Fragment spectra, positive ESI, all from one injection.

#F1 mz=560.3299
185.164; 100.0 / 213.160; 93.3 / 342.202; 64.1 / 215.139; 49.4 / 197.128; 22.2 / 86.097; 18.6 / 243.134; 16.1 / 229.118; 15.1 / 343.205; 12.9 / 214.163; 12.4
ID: [M+H]+ of C25H45N5O9; a weak lead is CCC(C)C(NC(=O)C(NC(=O)C(CC(C)C)NC(=O)C(N)CCC(=O)O)C(C)C)C(=O)NC(CO)C(=O)O or something close to it. Retention time: 177 s.
Peak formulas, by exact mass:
86.097 C5H12N+
185.164 C10H21N2O+
197.128 C10H17N2O2+
213.160 C11H21N2O2+
215.139 C10H19N2O3+
229.118 C10H17N2O4+
243.134 C11H19N2O4+
342.202 C16H28N3O5+

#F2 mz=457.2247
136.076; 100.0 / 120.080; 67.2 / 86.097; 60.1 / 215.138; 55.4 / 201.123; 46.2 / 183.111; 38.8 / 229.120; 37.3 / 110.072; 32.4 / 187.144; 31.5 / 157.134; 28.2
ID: Fragments with one fitting formula: 157.134 C8H17N2O+, 136.076 C8H10NO+, 86.097 C5H12N+. Retention time: 178 s.

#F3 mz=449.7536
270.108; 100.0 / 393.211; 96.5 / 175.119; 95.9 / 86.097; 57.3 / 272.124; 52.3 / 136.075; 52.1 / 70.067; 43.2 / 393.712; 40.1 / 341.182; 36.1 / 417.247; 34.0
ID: Fragments with one fitting formula: 136.075 C8H10NO+. Retention time: 178 s.

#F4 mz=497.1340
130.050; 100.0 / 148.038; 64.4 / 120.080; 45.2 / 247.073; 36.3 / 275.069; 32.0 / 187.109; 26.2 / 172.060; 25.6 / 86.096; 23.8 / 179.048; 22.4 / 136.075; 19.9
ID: Ion formula probably C20H25N4O9S+. Retention time: 179 s.
Peak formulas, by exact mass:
86.096 C5H12N+
130.050 C5H8NO3+
136.075 C8H10NO+
148.038 C8H6NO2+
172.060 C7H10NO4+
247.073 C15H9N3O+•

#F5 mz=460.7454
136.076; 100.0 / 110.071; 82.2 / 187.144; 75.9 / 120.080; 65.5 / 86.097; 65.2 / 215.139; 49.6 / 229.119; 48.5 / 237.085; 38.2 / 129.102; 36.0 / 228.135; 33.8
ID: Fragments with one fitting formula: 136.076 C8H10NO+, 110.071 C5H8N3+, 86.097 C5H12N+. Retention time: 179 s.

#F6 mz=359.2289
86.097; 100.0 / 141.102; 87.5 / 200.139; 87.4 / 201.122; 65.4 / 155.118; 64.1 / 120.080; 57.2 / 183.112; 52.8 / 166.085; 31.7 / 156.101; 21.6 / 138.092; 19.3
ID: Ion formula C16H31N4O5+; adduct and structure open. Class: Polypeptides. Retention time: 180 s.
Peak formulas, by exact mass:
138.092 C8H12NO+
141.102 C7H13N2O+
155.118 C8H15N2O+
156.101 C8H14NO2+
166.085 C9H12NO2+
183.112 C9H15N2O2+
200.139 C9H18N3O2+
201.122 C9H17N2O3+

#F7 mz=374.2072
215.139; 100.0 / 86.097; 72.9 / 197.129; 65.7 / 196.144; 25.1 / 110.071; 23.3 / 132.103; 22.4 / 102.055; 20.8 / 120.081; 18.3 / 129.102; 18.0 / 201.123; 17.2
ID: Ion formula probably C20H28N3O4+. Another ion of the same compound would help confirm this. Retention time: 181 s.
Peak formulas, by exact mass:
86.097 C5H12N+
102.055 C4H8NO2+
110.071 C5H8N3+
132.103 C6H14NO2+
196.144 C10H18N3O+
197.129 C10H17N2O2+
201.123 C9H17N2O3+
215.139 C10H19N2O3+

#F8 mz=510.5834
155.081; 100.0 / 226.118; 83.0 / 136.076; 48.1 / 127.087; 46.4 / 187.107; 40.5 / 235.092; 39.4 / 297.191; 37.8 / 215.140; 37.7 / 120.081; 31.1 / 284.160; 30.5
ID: Fragments with one fitting formula: 155.081 C7H11N2O2+, 136.076 C8H10NO+, 127.087 C6H11N2O+. Retention time: 181 s.

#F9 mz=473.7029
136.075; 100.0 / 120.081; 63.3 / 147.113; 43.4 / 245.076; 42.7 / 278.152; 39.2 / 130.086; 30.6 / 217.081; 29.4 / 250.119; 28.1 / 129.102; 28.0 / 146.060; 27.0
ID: Fragments with one fitting formula: 147.113 C6H15N2O2+, 136.075 C8H10NO+, 130.086 C6H12NO2+. Retention time: 182 s.

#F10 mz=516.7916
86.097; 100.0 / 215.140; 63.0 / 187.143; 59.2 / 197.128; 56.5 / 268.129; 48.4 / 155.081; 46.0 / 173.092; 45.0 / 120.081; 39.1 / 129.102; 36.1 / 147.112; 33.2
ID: Fragments with one fitting formula: 173.092 C7H13N2O3+, 147.112 C6H15N2O2+. Retention time: 182 s.

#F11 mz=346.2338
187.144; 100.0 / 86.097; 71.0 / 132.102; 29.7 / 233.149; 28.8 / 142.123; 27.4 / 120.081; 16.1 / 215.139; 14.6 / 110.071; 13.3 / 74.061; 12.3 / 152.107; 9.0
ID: [M+H]+ of C16H31N3O5; a weak lead is Thr-Leu-Ile, CCC(C)C(NC(=O)C(CC(C)C)NC(=O)C(N)C(C)O)C(=O)O or something close to it. Retention time: 184 s.
Peak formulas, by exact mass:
74.061 C3H8NO+
86.097 C5H12N+
110.071 C5H8N3+
132.102 C6H14NO2+
142.123 C8H16NO+
152.107 C9H14NO+
187.144 C9H19N2O2+
215.139 C10H19N2O3+
233.149 C10H21N2O4+
Chance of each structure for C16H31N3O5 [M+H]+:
0.13 Thr-Ile-Ile, CCC(C)C(NC(=O)C(NC(=O)C(N)C(C)O)C(C)CC)C(=O)O
0.07 Thr-Ile-Leu, CCC(C)C(NC(=O)C(N)C(C)O)C(=O)NC(CC(C)C)C(=O)O
0.05 Thr-Leu-Ile, CCC(C)C(NC(=O)C(CC(C)C)NC(=O)C(N)C(C)O)C(=O)O
0.75 other

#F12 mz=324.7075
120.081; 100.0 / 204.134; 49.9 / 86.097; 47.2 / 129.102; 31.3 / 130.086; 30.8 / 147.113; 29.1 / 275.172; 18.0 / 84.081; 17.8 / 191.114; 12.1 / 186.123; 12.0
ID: Fragments with one fitting formula: 86.097 C5H12N+. Retention time: 184 s.

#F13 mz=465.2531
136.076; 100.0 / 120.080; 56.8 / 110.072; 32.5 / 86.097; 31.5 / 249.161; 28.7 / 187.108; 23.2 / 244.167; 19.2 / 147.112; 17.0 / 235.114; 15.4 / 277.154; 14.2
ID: Fragments with one fitting formula: 147.112 C6H15N2O2+, 136.076 C8H10NO+, 86.097 C5H12N+. Retention time: 184 s.

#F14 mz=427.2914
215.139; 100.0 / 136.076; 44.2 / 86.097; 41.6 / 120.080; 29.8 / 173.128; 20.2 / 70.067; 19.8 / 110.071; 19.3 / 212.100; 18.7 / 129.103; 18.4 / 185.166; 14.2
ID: Ion formula probably C21H39N4O5+. Retention time: 184 s.
Peak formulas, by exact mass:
86.097 C5H12N+
110.071 C5H8N3+
136.076 C8H10NO+
173.128 C8H17N2O2+
215.139 C10H19N2O3+
Chance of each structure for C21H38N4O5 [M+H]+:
0.15 CC(C)CC(NC(=O)C(N)C(C)C)C(=O)N1CCCC1C(=O)NC(C(=O)O)C(C)C
0.85 other

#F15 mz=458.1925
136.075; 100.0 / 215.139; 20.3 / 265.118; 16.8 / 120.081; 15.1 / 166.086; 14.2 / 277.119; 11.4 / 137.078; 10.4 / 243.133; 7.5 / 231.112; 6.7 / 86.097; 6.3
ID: [M+H]+ of C23H27N3O7; a weak lead is Tyr-Glu-Phe, NC(Cc1ccc(O)cc1)C(=O)NC(CCC(=O)O)C(=O)NC(Cc1ccccc1)C(=O)O or something close to it. Retention time: 185 s.
Peak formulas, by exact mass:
86.097 C5H12N+
136.075 C8H10NO+
166.086 C9H12NO2+
215.139 C10H19N2O3+
231.112 C13H15N2O2+
243.133 C11H19N2O4+
265.118 C13H17N2O4+
277.119 C14H17N2O4+
Chance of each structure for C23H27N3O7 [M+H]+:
0.62 Tyr-Glu-Phe, NC(Cc1ccc(O)cc1)C(=O)NC(CCC(=O)O)C(=O)NC(Cc1ccccc1)C(=O)O
0.04 Tyr-Phe-Glu, NC(Cc1ccc(O)cc1)C(=O)NC(Cc1ccccc1)C(=O)NC(CCC(=O)O)C(=O)O
0.34 other

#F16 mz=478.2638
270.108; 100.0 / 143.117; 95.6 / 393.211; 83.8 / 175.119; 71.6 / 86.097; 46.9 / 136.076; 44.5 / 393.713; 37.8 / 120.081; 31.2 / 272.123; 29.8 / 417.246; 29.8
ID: Ion formula probably C21H37N5NaO6+. Another ion of the same compound would help confirm this. Retention time: 185 s.
Peak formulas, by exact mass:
86.097 C5H12N+
136.076 C8H10NO+
143.117 C7H15N2O+
175.119 C6H15N4O2+
270.108 C11H16N3O5+
272.123 C11H18N3O5+
417.246 C20H34N4NaO4+

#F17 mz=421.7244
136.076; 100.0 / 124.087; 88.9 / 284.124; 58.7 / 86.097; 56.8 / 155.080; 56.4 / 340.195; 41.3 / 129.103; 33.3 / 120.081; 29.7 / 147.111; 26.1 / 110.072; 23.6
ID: Fragments with one fitting formula: 136.076 C8H10NO+, 86.097 C5H12N+. Retention time: 185 s.

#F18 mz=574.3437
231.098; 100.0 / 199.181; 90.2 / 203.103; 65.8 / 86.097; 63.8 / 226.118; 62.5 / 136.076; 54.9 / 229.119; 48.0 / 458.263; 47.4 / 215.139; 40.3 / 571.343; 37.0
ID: Ion formula probably C26H48N5O9+. Retention time: 186 s.
Peak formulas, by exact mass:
136.076 C8H10NO+
199.181 C11H23N2O+
203.103 C8H15N2O4+
215.139 C10H19N2O3+
226.118 C10H16N3O3+
229.119 C10H17N2O4+
231.098 C9H15N2O5+
458.263 C25H36N3O5+

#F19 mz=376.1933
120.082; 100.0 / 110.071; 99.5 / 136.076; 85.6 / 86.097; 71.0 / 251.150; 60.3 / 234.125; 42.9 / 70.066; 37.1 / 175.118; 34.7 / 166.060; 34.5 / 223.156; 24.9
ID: Fragments with one fitting formula: 136.076 C8H10NO+, 110.071 C5H8N3+, 86.097 C5H12N+. Retention time: 186 s.

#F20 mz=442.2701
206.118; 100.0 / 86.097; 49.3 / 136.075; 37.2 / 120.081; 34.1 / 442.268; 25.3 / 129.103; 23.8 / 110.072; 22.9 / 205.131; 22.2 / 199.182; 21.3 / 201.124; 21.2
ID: Ion formula probably C25H36N3O4+. Retention time: 187 s.
Peak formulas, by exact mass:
86.097 C5H12N+
110.072 C5H8N3+
136.075 C8H10NO+
201.124 C9H17N2O3+
442.268 C25H36N3O4+ precursor
Chance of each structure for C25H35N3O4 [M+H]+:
0.07 NCCCCN(CCCNC(=O)CCc1ccc(O)cc1)C(=O)CCc1ccc(O)cc1 (in silico)
0.05 O=C(CCc1ccc(O)cc1)NCCCCNCCCNC(=O)CCc1ccc(O)cc1 (in silico)
0.88 other

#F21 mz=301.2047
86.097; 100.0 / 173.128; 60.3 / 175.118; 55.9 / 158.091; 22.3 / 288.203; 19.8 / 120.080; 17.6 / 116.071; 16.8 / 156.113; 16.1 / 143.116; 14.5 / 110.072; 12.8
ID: Fragments with one fitting formula: 156.113 C7H14N3O+, 86.097 C5H12N+. Retention time: 188 s.

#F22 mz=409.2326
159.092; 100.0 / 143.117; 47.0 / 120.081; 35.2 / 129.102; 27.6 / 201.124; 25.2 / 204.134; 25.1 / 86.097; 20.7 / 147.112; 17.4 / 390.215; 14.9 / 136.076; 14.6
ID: Fragments with one fitting formula: 159.092 C10H11N2+, 147.112 C6H15N2O2+, 143.117 C7H15N2O+, 136.076 C8H10NO+. Retention time: 188 s.

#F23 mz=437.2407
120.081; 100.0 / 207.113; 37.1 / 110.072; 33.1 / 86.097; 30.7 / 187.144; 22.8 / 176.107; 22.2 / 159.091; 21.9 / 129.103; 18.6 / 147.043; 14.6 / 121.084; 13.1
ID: Likely formula C21H32N4O6 ([M+H]+, ion C21H33N4O6+). A better scan would help confirm this. Retention time: 189 s.
Peak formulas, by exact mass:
86.097 C5H12N+
110.072 C5H8N3+
147.043 C9H7O2+
159.091 C10H11N2+
176.107 C11H14NO+
187.144 C9H19N2O2+
207.113 C11H15N2O2+

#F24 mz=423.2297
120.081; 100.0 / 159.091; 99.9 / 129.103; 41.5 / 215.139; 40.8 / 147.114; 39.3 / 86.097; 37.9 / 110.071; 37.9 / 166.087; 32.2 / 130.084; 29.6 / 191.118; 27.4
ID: Fragments with one fitting formula: 159.091 C10H11N2+, 110.071 C5H8N3+, 86.097 C5H12N+. Retention time: 189 s.

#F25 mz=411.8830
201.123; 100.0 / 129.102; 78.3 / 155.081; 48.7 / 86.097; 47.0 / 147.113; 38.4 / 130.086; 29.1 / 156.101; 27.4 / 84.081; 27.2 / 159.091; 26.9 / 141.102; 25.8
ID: Fragments with one fitting formula: 159.091 C10H11N2+, 147.113 C6H15N2O2+, 141.102 C7H13N2O+, 130.086 C6H12NO2+, 86.097 C5H12N+. Retention time: 190 s.

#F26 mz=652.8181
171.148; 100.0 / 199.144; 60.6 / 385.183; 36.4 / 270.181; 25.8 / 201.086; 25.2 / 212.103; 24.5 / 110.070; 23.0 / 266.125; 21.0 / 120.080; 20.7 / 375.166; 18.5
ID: Fragments with one fitting formula: 110.070 C5H8N3+. Retention time: 190 s.

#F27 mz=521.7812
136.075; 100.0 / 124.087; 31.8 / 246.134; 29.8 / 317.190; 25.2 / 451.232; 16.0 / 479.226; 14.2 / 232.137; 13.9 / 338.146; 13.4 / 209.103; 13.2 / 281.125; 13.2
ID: Fragments with one fitting formula: 136.075 C8H10NO+, 124.087 C6H10N3+. Retention time: 190 s.

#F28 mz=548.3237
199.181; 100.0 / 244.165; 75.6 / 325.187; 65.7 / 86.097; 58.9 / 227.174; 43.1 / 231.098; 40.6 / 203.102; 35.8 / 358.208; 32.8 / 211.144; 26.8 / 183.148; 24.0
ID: Fragments with one fitting formula: 86.097 C5H12N+. Retention time: 191 s.

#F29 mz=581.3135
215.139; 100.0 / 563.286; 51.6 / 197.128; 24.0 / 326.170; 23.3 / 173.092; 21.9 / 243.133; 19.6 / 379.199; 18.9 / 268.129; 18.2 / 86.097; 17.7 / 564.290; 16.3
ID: Fragments with one fitting formula: 173.092 C7H13N2O3+, 86.097 C5H12N+. Retention time: 192 s.

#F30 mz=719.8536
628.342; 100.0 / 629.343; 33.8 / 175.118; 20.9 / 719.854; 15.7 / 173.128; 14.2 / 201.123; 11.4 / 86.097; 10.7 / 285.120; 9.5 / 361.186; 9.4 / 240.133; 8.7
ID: Fragments with one fitting formula: 173.128 C8H17N2O2+. Retention time: 192 s.

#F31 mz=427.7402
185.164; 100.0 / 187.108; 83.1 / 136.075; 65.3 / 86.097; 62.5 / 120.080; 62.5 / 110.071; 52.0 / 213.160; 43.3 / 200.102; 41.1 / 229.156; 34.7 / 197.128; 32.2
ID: Fragments with one fitting formula: 110.071 C5H8N3+. Retention time: 193 s.

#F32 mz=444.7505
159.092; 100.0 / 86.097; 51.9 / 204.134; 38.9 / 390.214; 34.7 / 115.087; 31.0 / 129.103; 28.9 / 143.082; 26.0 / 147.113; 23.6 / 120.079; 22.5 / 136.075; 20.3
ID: Fragments with one fitting formula: 159.092 C10H11N2+, 147.113 C6H15N2O2+, 143.082 C6H11N2O2+, 136.075 C8H10NO+, 115.087 C5H11N2O+. Retention time: 193 s.

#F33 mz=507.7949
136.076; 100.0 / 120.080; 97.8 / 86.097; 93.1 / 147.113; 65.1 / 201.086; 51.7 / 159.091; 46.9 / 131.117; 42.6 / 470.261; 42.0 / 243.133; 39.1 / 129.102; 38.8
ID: Fragments with one fitting formula: 159.091 C10H11N2+, 147.113 C6H15N2O2+, 136.076 C8H10NO+. Retention time: 193 s.

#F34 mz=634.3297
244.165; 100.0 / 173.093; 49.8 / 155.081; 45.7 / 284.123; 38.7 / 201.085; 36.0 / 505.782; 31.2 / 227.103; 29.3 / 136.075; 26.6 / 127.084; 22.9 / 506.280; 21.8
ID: Fragments with one fitting formula: 136.075 C8H10NO+. Retention time: 194 s.

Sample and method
Sample origin: Mus musculus
Mass spectrometer: impact
Preparation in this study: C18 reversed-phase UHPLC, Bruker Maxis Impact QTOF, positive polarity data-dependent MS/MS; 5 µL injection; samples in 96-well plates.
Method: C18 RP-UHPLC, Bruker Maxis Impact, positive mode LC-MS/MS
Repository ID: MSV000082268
